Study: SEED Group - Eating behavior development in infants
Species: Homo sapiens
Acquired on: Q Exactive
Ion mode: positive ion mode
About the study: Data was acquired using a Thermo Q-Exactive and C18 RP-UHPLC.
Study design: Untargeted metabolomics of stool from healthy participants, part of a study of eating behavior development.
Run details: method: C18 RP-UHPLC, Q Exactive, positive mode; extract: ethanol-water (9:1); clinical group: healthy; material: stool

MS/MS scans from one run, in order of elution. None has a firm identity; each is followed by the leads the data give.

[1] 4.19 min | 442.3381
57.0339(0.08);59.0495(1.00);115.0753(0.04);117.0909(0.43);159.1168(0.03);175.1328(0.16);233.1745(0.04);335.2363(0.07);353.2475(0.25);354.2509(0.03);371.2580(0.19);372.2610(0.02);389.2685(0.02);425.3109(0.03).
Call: Tentative composition C21H48NO8+. This ion alone may not settle the call. (p = 0.83).
Peak assignments: 233.1745: C12H25O4+; 175.1328: C9H19O3+; 117.0909: C6H13O2+; 59.0495: C3H7O+; 57.0339: C3H5O+

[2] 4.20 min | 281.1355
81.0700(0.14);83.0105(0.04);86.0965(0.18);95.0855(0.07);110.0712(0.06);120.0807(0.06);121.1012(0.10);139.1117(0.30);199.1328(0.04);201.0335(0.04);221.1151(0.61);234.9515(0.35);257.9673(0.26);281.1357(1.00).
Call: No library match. Formula: undetermined. Mass differences fit C2H4O2 to 221.1151. Low-mass fragments fit 139.1117 C9H15O+, 121.1012 C9H13+, 120.0807 C8H10N+, 110.0712 C5H8N3+, 95.0855 C7H11+, 86.0965 C5H12N+, 81.0700 C6H9+. Commonly read as 86.0965 (leucine or isoleucine immonium), though other structures fit.

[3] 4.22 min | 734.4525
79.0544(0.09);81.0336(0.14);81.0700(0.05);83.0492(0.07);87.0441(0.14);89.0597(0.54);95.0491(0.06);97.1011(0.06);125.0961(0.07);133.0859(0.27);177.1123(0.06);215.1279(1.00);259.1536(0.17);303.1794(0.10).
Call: C33H68NO16+; most likely C33H64O16 as [M+NH4]+. No structure assigned. (p = 0.82).
Peak assignments: 303.1794: C15H27O6+; 259.1536: C13H23O5+; 215.1279: C11H19O4+; 177.1123: C8H17O4+; 125.0961: C8H13O+; 97.1011: C7H13+; 95.0491: C6H7O+; 89.0597: C4H9O2+; 87.0441: C4H7O2+; 83.0492: C5H7O+; 81.0700: C6H9+; 81.0336: C5H5O+; 79.0544: C6H7+

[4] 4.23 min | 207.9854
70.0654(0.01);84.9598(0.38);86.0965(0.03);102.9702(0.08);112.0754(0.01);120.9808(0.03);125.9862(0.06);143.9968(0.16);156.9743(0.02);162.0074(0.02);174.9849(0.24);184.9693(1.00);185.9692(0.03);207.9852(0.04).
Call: Reads as inorganic or metal-containing ion. (p = 0.80)

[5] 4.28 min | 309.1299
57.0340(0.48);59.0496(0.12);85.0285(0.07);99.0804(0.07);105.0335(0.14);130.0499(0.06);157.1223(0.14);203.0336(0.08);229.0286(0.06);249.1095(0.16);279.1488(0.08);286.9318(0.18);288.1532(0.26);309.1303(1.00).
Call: C14H22NaO6+; most likely C14H22O6 as [M+Na]+. No structure assigned. This scan alone may not settle the call. (p = 0.73).
Peak assignments: 309.1303: C14H22NaO6+ (precursor); 249.1095: C12H18NaO4+ (loss of C2H4O2); 157.1223: C9H17O2+ (loss of C5H5NaO4); 105.0335: C7H5O+; 99.0804: C6H11O+; 85.0285: C4H5O2+; 59.0496: C3H7O+; 57.0340: C3H5O+

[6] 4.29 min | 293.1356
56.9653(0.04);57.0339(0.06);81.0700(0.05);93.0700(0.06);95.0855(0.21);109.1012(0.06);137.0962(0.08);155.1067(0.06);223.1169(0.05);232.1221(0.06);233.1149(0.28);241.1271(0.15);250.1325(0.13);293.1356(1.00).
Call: Tentative composition C14H22NaO5+. (p = 0.55).
Peak assignments: 293.1356: C14H22NaO5+ (precursor); 233.1149: C12H18NaO3+ (loss of C2H4O2); 155.1067: C9H15O2+ (loss of C5H7NaO3); 137.0962: C9H13O+ (loss of C5H9NaO4); 109.1012: C8H13+ (loss of C6H9NaO5); 95.0855: C7H11+ (loss of C7H11NaO5); 93.0700: C7H9+; 81.0700: C6H9+; 57.0339: C3H5O+

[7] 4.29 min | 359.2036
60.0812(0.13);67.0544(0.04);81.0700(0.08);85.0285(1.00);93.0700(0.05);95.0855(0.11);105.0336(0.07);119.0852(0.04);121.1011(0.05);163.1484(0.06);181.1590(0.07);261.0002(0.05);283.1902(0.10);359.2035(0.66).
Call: Tentative composition C16H32NaO7+. This ion alone may not settle the call. (p = 0.67).
Peak assignments: 359.2035: C16H32NaO7+ (precursor); 283.1902: C16H27O4+ (loss of H5NaO3); 181.1590: C12H21O+ (loss of C4H11NaO6); 163.1484: C12H19+ (loss of C4H13NaO7); 121.1011: C9H13+; 105.0336: C7H5O+; 95.0855: C7H11+; 93.0700: C7H9+; 85.0285: C4H5O2+; 81.0700: C6H9+; 67.0544: C5H7+

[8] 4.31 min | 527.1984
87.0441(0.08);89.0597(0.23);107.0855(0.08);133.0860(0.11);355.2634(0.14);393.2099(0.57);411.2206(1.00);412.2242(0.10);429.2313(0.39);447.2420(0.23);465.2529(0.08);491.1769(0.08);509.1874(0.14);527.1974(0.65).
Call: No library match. Formula: undetermined. Mass differences fit H2O to 509.1874, SO3 to 447.2420. Low-mass fragments fit 107.0855 C8H11+, 89.0597 C4H9O2+, 87.0441 C4H7O2+. Commonly read as 89.0597 (polyethylene glycol unit), though other structures fit.

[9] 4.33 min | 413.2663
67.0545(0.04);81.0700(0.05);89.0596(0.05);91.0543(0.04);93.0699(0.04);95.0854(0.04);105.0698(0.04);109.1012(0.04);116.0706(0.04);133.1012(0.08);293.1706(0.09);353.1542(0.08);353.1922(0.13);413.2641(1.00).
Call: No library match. Formula: undetermined. Low-mass fragments fit 116.0706 C5H10NO2+, 109.1012 C8H13+, 105.0698 C8H9+, 95.0854 C7H11+, 93.0699 C7H9+, 91.0543 C7H7+, 89.0596 C4H9O2+, 81.0700 C6H9+, 67.0545 C5H7+. Commonly read as 91.0543 (benzyl or tropylium), 89.0596 (polyethylene glycol unit), though other structures fit.

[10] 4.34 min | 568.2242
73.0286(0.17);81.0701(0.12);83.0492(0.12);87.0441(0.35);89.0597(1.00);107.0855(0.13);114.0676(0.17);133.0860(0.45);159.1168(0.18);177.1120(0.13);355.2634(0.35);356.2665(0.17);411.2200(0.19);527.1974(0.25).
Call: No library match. Formula: undetermined. Low-mass fragments fit 159.1168 C12H15+, 107.0855 C8H11+, 89.0597 C4H9O2+, 87.0441 C4H7O2+, 83.0492 C5H7O+, 81.0701 C6H9+, 73.0286 C3H5O2+. Commonly read as 89.0597 (polyethylene glycol unit), though other structures fit.

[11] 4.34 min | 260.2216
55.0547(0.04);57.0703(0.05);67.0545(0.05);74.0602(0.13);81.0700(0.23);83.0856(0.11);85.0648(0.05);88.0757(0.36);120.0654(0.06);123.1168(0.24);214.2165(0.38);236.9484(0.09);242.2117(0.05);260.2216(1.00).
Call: C14H30NO3+; most likely C14H29NO3 as [M+H]+. No structure assigned. (p = 0.96).
Peak assignments: 260.2216: C14H30NO3+ (precursor); 242.2117: C14H28NO2+ (loss of H2O); 214.2165: C13H28NO+ (loss of CH2O2); 123.1168: C9H15+ (loss of C5H15NO3); 120.0654: C4H10NO3+ (loss of C10H20); 88.0757: C4H10NO+ (loss of C10H20O2); 85.0648: C5H9O+ (loss of C9H21NO2); 83.0856: C6H11+ (loss of C8H19NO3); 81.0700: C6H9+ (loss of C8H21NO3); 74.0602: C3H8NO+ (loss of C11H22O2); 67.0545: C5H7+ (loss of C9H23NO3); 57.0703: C4H9+; 55.0547: C4H7+
Ranked candidates for C14H29NO3 [M+H]+: 0.07 CCCCCCCCCCN(CCO)CC(=O)O (in silico); 0.04 CCCCCCCCCCNC(C(=O)O)C(C)O; 0.89 other

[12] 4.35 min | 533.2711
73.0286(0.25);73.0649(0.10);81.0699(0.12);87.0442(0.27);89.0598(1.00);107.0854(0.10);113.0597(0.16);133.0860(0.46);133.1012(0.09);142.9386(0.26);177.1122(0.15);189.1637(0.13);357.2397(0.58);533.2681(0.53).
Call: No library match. Candidate ion formulas, none certain: C22H46O12P+ (91% of fragment height); C27H42NaO9+ (91% of fragment height). If right, neutral C22H45O12P, [M+H]+. If C22H46O12P+: assigned ions: 357.2397 C16H38O6P+, 189.1637 C14H21+, 177.1122 C8H17O4+, 113.0597 C6H9O2+, 107.0854 C8H11+, 89.0598 C4H9O2+, 87.0442 C4H7O2+, 81.0699 C6H9+, 73.0649 C4H9O+, 73.0286 C3H5O2+. Mass differences fit C6H8O6 to 357.2397.

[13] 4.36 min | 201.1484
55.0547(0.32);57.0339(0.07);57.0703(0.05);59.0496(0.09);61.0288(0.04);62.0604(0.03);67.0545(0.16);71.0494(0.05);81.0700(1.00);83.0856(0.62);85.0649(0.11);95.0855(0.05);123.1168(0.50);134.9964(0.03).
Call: C11H21O3+; most likely C11H20O3 as [M+H]+. No structure assigned. (p = 0.88).
Peak assignments: 123.1168: C9H15+ (loss of C2H6O3); 95.0855: C7H11+ (loss of C4H10O3); 85.0649: C5H9O+ (loss of C6H12O2); 83.0856: C6H11+ (loss of C5H10O3); 81.0700: C6H9+ (loss of C5H12O3); 71.0494: C4H7O+ (loss of C7H14O2); 67.0545: C5H7+ (loss of C6H14O3); 61.0288: C2H5O2+ (loss of C9H16O); 59.0496: C3H7O+ (loss of C8H14O2); 57.0703: C4H9+ (loss of C7H12O3); 57.0339: C3H5O+ (loss of C8H16O2); 55.0547: C4H7+ (loss of C7H14O3)

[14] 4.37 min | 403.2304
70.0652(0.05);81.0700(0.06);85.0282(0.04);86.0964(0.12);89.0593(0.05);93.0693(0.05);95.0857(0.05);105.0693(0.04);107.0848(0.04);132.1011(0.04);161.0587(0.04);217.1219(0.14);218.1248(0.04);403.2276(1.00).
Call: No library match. Formula: undetermined. Low-mass fragments fit 107.0848 C8H11+, 105.0693 C8H9+, 95.0857 C7H11+, 93.0693 C7H9+, 89.0593 C4H9O2+, 86.0964 C5H12N+, 85.0282 C4H5O2+, 81.0700 C6H9+, 70.0652 C4H8N+. Commonly read as 89.0593 (polyethylene glycol unit), 86.0964 (leucine or isoleucine immonium), 70.0652 (proline immonium), though other structures fit.

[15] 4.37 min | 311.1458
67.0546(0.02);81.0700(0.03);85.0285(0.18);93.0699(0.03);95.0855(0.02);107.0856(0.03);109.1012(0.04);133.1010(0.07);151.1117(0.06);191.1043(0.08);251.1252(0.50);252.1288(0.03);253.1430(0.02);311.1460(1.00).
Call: Tentative composition C14H24NaO6+. (p = 0.59).
Peak assignments: 311.1460: C14H24NaO6+ (precursor); 253.1430: C14H21O4+ (loss of H3NaO2); 251.1252: C12H20NaO4+ (loss of C2H4O2); 191.1043: C10H16NaO2+ (loss of C4H8O4); 151.1117: C10H15O+ (loss of C4H9NaO5); 109.1012: C8H13+; 107.0856: C8H11+; 95.0855: C7H11+; 93.0699: C7H9+; 85.0285: C4H5O2+; 81.0700: C6H9+; 67.0546: C5H7+

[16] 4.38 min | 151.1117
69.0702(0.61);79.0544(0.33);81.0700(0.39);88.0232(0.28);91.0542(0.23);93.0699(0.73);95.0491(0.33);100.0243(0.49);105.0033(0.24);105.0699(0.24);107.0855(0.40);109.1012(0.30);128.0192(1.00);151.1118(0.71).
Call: The ion is C10H15O+. (p = 1.00).
Peak assignments: 151.1118: C10H15O+ (precursor); 109.1012: C8H13+ (loss of C2H2O); 107.0855: C8H11+ (loss of C2H4O); 105.0699: C8H9+ (loss of C2H6O); 95.0491: C6H7O+ (loss of C4H8); 93.0699: C7H9+ (loss of C3H6O); 91.0542: C7H7+ (loss of C3H8O); 81.0700: C6H9+ (loss of C4H6O); 79.0544: C6H7+ (loss of C4H8O); 69.0702: C5H9+ (loss of C5H6O)

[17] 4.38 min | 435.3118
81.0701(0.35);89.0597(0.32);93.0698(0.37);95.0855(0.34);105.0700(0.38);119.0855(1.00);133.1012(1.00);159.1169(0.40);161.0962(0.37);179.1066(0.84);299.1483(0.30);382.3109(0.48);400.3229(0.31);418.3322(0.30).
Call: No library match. Formula: undetermined. Low-mass fragments fit 159.1169 C12H15+, 119.0855 C9H11+, 105.0700 C8H9+, 95.0855 C7H11+, 93.0698 C7H9+, 89.0597 C4H9O2+, 81.0701 C6H9+. Commonly read as 89.0597 (polyethylene glycol unit), though other structures fit.

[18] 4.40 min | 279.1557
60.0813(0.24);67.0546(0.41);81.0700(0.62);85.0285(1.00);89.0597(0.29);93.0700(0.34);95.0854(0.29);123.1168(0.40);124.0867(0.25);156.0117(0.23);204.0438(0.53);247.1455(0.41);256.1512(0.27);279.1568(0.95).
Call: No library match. Formula: undetermined. Low-mass fragments fit 124.0867 C6H10N3+, 123.1168 C9H15+, 95.0854 C7H11+, 93.0700 C7H9+, 89.0597 C4H9O2+, 85.0285 C4H5O2+, 81.0700 C6H9+, 67.0546 C5H7+, 60.0813 C3H10N+. Commonly read as 89.0597 (polyethylene glycol unit), 85.0285 (the acylcarnitine marker), though other structures fit.

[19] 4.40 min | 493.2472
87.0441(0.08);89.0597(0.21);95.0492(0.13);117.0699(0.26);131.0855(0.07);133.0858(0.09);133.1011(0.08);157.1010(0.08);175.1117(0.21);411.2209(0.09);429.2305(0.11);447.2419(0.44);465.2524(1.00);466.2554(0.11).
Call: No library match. Candidate ion formulas, none certain: C32H33N2O3+ (92% of fragment height). Mass differences fit CO to 465.2524, CH2O2 to 447.2419, CH2O2 + H2O to 429.2305. Low-mass fragments fit 157.1010 C12H13+, 131.0855 C10H11+, 117.0699 C9H9+, 95.0492 C6H7O+, 89.0597 C4H9O2+, 87.0441 C4H7O2+. Commonly read as 89.0597 (polyethylene glycol unit), though other structures fit.

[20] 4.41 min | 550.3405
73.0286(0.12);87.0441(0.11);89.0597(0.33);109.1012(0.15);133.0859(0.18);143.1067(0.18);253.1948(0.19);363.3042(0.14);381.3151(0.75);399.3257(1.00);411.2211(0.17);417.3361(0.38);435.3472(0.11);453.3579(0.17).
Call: The ion is C27H52NO8S+.

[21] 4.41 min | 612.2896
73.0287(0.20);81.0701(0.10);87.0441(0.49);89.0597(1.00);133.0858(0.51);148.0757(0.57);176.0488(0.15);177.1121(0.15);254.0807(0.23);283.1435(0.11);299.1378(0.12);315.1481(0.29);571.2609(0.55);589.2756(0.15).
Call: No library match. Formula: undetermined. Low-mass fragments fit 89.0597 C4H9O2+, 87.0441 C4H7O2+, 81.0701 C6H9+, 73.0287 C3H5O2+. Commonly read as 89.0597 (polyethylene glycol unit), though other structures fit.

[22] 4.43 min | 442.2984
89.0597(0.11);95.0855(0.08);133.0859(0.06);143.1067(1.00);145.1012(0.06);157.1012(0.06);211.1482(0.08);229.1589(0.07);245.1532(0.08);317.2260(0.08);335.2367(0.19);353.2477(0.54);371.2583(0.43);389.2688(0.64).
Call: Tentatively CCCCCC(=O)OCCOCCOCCOCCOCCOCCOCCO (C20H40O9, [M+NH4]+). Much of the strong signal is not assigned to this ion.

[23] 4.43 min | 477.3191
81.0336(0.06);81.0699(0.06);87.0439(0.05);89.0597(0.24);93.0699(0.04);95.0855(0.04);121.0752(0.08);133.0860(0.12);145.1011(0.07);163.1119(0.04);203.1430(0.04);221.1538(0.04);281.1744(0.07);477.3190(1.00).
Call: [M+Na]+ of C26H46O6; a weak lead is 27-Norcholestanehexol, CC(CCC(O)C(O)CO)C1CCC2C3C(O)CC4CC(O)CCC4(C)C3CC(O)C12C or something close to it. This ion alone may not settle the call. (p = 0.51).
Peak assignments: 477.3190: C26H46NaO6+ (precursor); 281.1744: C16H25O4+ (loss of C10H21NaO2); 221.1538: C14H21O2+; 203.1430: C14H19O+; 163.1119: C11H15O+; 145.1011: C11H13+; 95.0855: C7H11+; 93.0699: C7H9+; 87.0439: C4H7O2+; 81.0699: C6H9+; 81.0336: C5H5O+

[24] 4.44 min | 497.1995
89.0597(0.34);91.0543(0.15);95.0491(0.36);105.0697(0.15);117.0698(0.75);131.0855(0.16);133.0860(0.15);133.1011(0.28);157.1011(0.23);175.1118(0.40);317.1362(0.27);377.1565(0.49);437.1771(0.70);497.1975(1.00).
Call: C22H34NaO11+; most likely C22H34O11 as [M+Na]+. No structure assigned. (p = 0.79).
Peak assignments: 497.1975: C22H34NaO11+ (precursor); 437.1771: C20H30NaO9+ (loss of C2H4O2); 377.1565: C18H26NaO7+ (loss of C4H8O4); 317.1362: C16H22NaO5+ (loss of C6H12O6); 175.1118: C12H15O+; 157.1011: C12H13+; 131.0855: C10H11+; 117.0698: C9H9+; 105.0697: C8H9+; 95.0491: C6H7O+; 91.0543: C7H7+; 89.0597: C4H9O2+

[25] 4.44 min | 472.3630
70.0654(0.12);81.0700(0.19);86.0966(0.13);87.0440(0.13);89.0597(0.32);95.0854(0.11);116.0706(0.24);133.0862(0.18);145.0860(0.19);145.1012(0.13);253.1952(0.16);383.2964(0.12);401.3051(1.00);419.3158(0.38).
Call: Tentative composition C26H50NO6+. (p = 0.88).
Peak assignments: 419.3158: C26H43O4+ (loss of 2 H2O + NH3); 401.3051: C26H41O3+ (loss of H9NO3); 253.1952: C19H25+; 145.1012: C11H13+; 145.0860: C7H13O3+; 95.0854: C7H11+; 87.0440: C4H7O2+; 81.0700: C6H9+

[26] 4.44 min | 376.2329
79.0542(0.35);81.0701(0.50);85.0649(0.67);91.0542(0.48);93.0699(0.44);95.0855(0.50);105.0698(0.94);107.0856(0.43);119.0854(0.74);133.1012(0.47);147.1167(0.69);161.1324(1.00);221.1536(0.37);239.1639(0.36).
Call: Tentative composition C18H34NO7+. (p = 0.57).
Peak assignments: 239.1639: C14H23O3+ (loss of C4H11NO4); 161.1324: C12H17+; 147.1167: C11H15+; 119.0854: C9H11+; 107.0856: C8H11+; 105.0698: C8H9+; 95.0855: C7H11+; 93.0699: C7H9+; 91.0542: C7H7+; 85.0649: C5H9O+; 81.0701: C6H9+; 79.0542: C6H7+

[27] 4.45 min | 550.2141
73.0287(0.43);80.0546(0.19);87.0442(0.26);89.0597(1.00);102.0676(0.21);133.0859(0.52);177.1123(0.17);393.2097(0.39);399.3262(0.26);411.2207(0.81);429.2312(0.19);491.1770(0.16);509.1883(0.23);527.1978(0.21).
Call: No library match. Formula: undetermined. Low-mass fragments fit 89.0597 C4H9O2+, 87.0442 C4H7O2+, 73.0287 C3H5O2+. Commonly read as 89.0597 (polyethylene glycol unit), though other structures fit.

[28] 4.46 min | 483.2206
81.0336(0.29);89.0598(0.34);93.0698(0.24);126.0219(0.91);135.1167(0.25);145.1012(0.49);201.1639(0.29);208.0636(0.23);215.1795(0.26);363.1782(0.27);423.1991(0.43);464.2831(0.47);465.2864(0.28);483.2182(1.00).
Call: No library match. Formula: undetermined. Mass differences fit C2H4O2 to 423.1991. Low-mass fragments fit 145.1012 C11H13+, 135.1167 C10H15+, 93.0698 C7H9+, 89.0598 C4H9O2+, 81.0336 C5H5O+. Commonly read as 89.0598 (polyethylene glycol unit), though other structures fit.

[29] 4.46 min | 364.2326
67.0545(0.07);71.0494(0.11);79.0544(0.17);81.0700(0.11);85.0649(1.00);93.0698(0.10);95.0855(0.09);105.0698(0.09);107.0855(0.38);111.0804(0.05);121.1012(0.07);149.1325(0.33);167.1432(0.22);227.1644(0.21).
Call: Tentative composition C17H34NO7+. (p = 0.63).
Peak assignments: 227.1644: C13H23O3+ (loss of C4H11NO4); 167.1432: C11H19O+ (loss of C6H15NO6); 149.1325: C11H17+; 121.1012: C9H13+; 111.0804: C7H11O+; 107.0855: C8H11+; 105.0698: C8H9+; 95.0855: C7H11+; 93.0698: C7H9+; 85.0649: C5H9O+; 81.0700: C6H9+; 79.0544: C6H7+; 71.0494: C4H7O+; 67.0545: C5H7+
